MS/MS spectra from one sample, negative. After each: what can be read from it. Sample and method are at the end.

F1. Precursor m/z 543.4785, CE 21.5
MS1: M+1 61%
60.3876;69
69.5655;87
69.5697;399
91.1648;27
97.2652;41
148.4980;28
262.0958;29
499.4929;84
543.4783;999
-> Ion formula C36H63O3-; adduct and structure open. A better scan would help confirm this. tR 1122 s.

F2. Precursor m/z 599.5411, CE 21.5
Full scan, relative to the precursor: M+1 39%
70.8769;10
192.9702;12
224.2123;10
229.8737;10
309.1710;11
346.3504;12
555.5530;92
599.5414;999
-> Reads as inorganic or metal-containing ion. Estimated probability 0.65. tR 1397 s.

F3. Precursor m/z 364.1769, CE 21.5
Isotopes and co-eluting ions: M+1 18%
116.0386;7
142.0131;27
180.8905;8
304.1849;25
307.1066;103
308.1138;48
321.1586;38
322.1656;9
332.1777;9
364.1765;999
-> Losses from the precursor: C4H8 to 308.1138. Ranked ion formulas (unconfirmed): C19H26NO6- (58% of fragment height). The first would be C19H27NO6 as [M-H]-. If C19H26NO6-: assigned ions: 322.1656 C17H24NO5-, 308.1138 C15H18NO6-. tR 71 s.

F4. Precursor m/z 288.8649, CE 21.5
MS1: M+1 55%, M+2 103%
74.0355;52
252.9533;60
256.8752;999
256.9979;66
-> Reads as inorganic or metal-containing ion. Estimated probability 0.65. tR 1443 s.

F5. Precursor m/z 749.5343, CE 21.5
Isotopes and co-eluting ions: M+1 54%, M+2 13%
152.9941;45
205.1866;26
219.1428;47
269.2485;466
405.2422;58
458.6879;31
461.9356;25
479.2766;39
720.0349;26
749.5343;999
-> Best ion formula, uncertain: C40H78O10P-. tR 899 s.
Fragment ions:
  269.2485 C17H33O2-
  405.2422 C27H33O3-
  479.2766 C23H44O8P-
  749.5343 C40H78O10P- (precursor)

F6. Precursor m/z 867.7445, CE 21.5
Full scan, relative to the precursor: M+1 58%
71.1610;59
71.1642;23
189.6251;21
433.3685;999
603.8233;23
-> Best ion formula, uncertain: C56H99O6-. Estimated probability 0.80. tR 883 s.
Fragment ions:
  433.3685 C28H49O3-

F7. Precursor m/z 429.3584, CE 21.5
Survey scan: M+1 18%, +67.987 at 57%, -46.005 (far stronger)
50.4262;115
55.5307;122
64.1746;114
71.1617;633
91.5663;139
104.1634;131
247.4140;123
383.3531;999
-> Ion formula C25H49O5-; adduct and structure open. A better scan would help confirm this. Much of the strong signal is not assigned to this ion. tR 720 s.

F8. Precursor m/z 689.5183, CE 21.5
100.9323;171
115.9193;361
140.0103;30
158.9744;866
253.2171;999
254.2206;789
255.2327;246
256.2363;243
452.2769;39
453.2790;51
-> Reads as inorganic or metal-containing ion. A better scan would help confirm this. Estimated probability 0.77. The spectrum may be mixed. tR 784 s.

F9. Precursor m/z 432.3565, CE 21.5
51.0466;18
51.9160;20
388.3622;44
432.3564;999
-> Best ion formula, uncertain: C28H47O3-. The selected precursor is its M+1 isotope peak. tR 867 s.

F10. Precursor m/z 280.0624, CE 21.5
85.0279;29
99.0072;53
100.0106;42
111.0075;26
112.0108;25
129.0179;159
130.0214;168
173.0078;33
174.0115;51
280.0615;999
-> Best ion formula, uncertain: C16H10NO4-. A better scan would help confirm this. The spectrum may be mixed. tR 61 s.

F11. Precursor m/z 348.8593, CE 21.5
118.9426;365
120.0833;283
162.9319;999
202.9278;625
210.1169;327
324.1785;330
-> Reads as inorganic or metal-containing ion. A better scan would help confirm this. Estimated probability 0.78. tR 5 s.

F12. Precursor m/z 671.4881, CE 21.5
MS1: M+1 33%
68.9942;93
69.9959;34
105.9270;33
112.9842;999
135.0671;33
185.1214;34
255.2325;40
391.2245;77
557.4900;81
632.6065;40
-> Best ion formula, uncertain: C39H66F3O5-. Another ion of the same compound would help confirm this. tR 1226 s.

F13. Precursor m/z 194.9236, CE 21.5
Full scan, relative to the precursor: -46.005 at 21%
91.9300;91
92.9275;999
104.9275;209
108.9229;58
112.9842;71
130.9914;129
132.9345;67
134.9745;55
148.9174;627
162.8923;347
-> Reads as inorganic or metal-containing ion. Estimated probability 0.80. tR 1197 s.

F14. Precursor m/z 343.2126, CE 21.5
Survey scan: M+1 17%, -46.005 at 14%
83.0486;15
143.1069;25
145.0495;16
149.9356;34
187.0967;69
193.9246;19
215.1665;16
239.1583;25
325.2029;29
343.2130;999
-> Ion formula C18H31O6-; adduct and structure open. tR 70 s.

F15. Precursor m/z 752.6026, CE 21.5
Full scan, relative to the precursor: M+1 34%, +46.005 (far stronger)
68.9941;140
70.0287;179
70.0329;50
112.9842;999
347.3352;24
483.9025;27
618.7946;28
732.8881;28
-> Best ion formula, uncertain: C42H83NNaO8-. Another ion of the same compound would help confirm this. tR 1222 s.

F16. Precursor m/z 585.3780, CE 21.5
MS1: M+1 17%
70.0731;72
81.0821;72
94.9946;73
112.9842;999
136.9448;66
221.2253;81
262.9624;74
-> Best ion formula, uncertain: C33H52F3O5-. Another ion of the same compound would help confirm this. tR 990 s.

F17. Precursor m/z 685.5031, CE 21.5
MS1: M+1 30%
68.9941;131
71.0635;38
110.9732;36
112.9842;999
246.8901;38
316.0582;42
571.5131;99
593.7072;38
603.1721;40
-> Best ion formula, uncertain: C40H68F3O5-. Another ion of the same compound would help confirm this. tR 1270 s.

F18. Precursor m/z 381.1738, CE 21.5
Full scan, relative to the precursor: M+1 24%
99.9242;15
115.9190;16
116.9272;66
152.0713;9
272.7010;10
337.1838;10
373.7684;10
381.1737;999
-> Losses from the precursor: CO2 to 337.1838. tR 381 s.

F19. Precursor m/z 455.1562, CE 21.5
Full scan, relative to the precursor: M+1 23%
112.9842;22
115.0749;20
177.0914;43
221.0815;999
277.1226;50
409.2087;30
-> Best ion formula, uncertain: C21H27O11-. Estimated probability 0.73. tR 62 s.
Fragment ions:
  177.0914 C11H13O2-
  221.0815 C12H13O4-
  277.1226 C19H17O2-

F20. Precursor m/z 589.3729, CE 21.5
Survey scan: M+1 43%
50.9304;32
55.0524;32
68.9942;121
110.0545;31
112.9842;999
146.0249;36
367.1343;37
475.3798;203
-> Best ion formula, uncertain: C32H52F3O6-. Another ion of the same compound would help confirm this. tR 765 s.

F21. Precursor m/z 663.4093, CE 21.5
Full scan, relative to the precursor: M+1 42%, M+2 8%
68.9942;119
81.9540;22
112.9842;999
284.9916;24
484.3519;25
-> Best ion formula, uncertain: C35H60NaO10-. Another ion of the same compound would help confirm this. tR 752 s.

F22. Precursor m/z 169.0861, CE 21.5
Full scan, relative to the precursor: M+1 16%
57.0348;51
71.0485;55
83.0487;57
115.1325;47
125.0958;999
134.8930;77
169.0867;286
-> Losses from the precursor: CO2 to 125.0958. tR 121 s.

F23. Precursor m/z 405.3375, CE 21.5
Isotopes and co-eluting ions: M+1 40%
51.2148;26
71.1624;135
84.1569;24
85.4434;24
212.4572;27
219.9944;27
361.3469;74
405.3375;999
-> Ion formula C26H45O3-; adduct and structure open. A better scan would help confirm this. tR 718 s.

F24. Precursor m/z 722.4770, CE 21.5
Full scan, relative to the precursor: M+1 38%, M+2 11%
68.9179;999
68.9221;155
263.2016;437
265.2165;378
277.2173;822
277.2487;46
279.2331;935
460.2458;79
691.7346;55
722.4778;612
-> Ion formula C40H69NO8P-; adduct and structure open. Class: Glycerophospholipids. Estimated probability 1.00. tR 611 s.
Fragment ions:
  263.2016 C17H27O2-
  265.2165 C17H29O2-
  277.2173 C18H29O2-
  279.2331 C18H31O2-
  460.2458 C22H39NO7P-
  722.4778 C40H69NO8P- (precursor)

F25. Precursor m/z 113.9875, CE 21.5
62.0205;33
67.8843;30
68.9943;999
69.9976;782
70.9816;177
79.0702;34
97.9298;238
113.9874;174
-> Losses from the precursor: CO2 to 69.9976. The spectrum may be mixed. tR 461 s.

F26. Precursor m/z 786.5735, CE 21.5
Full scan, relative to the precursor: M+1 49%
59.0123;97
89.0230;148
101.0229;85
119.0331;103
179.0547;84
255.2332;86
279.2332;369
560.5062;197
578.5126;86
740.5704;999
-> Ion formula C43H80NO11-; adduct and structure open. tR 797 s.

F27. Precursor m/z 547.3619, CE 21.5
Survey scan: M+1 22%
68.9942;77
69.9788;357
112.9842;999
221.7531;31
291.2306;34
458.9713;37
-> Ion formula C30H50F3O5-; adduct and structure open. Another ion of the same compound would help confirm this. tR 1035 s.

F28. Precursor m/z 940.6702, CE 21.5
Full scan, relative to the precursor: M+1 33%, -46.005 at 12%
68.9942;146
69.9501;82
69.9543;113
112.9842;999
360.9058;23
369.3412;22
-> Best ion formula, uncertain: C50H95NNaO13-. Another ion of the same compound would help confirm this. tR 1191 s.

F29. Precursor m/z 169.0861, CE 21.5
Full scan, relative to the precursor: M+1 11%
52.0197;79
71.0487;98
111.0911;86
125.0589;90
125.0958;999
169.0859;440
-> Losses from the precursor: CO2 to 125.0958. tR 973 s.

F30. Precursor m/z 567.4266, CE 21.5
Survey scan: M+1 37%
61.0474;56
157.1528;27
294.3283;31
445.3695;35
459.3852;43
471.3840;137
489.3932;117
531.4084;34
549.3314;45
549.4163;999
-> Losses from the precursor: H2O to 549.4163. Ranked ion formulas (unconfirmed): C33H59O7- (59% of fragment height). The first would be C33H60O7 as [M-H]-. If C33H59O7-: peaks explained: 549.4163 C33H57O6-, 489.3932 C31H53O4-, 471.3840 C31H51O3-, 459.3852 C30H51O3-. tR 759 s.

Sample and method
Sample origin: Solanum lycopersicum
Instrument: Thermo Q Exactive Plus Orbitrap
Treatment: hypoxia (48 h waterlogging)
Material: roots
Method: C30 reversed phase, negative mode
Strain: Moneymaker
Extract: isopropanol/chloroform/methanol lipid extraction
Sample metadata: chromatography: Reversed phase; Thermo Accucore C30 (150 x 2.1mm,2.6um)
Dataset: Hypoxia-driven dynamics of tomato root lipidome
